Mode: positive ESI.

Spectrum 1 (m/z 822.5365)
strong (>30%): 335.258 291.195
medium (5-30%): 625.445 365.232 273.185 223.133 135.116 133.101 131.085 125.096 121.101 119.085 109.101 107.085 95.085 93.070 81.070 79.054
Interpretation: Peaks explained: 335.258 C21H35O3+, 291.195 C18H27O3+, 223.133 C13H19O3+, 95.085 C7H11+, 93.070 C7H9+, 81.070 C6H9+. Ion C45H76NO12+, likely [M+NH4]+ of C45H72O12; structure open.

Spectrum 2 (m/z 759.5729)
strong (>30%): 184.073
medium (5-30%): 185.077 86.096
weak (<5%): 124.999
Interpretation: Likely the lipid PC 34:2 (C42H80NO8P, [M+H]+). What was isolated is the M+1 isotope of that ion.

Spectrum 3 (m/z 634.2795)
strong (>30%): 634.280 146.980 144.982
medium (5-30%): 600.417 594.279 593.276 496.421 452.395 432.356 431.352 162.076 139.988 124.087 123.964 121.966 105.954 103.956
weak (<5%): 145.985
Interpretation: Low-mass fragments fit 162.076 C6H12NO4+, 124.087 C6H10N3+.

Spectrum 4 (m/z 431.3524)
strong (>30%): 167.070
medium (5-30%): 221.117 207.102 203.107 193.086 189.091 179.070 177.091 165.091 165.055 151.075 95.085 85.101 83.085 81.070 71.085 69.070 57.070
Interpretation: Fragments: 167.070 C9H11O3+, 151.075 C9H11O2+. Ion C28H47O3+, likely [M+H]+ of C28H46O3; structure open. Class: Prenol lipids.
Candidates for C28H46O3 [M+H]+, with the chance of each: CC(=CCC1=C(O)C(C)=C(C)C(=O)C1=O)CCCC(C)CCCC(C)CCCC(C)C: 25% | CC1=C(C)C2=C(CCC(C)(CCCC(C)CCCC(C)CCCC(C)C)O2)C(=O)C1=O: 19% | 2-hexadecyl-2,7,8-trimethyl-3,4-dihydrochromene-5,6-dione, CCCCCCCCCCCCCCCCC1(C)CCC2=C(O1)C(C)=C(C)C(=O)C2=O: 3% | something else: 53%

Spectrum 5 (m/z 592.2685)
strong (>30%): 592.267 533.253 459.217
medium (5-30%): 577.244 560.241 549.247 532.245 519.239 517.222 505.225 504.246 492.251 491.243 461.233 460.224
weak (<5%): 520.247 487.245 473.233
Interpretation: Neutral losses: C2H4O2 to 532.245, C5H8O4 to 460.224.

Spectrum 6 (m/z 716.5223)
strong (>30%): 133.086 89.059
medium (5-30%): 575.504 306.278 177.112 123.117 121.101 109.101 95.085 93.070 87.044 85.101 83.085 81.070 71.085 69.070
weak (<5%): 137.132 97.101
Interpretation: The ion is C39H75NO8P+. Class: Glycerophospholipids. A better scan would help confirm this.

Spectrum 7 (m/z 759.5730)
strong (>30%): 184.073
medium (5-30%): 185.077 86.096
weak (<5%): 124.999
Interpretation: Likely the lipid PC 34:2 (C42H80NO8P, [M+H]+). What was isolated is the M+1 isotope of that ion.

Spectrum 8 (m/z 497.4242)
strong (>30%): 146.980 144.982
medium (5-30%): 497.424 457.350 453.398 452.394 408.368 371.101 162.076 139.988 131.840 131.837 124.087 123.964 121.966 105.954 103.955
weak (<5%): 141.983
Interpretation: Low-mass fragments fit 162.076 C6H12NO4+, 124.087 C6H10N3+.
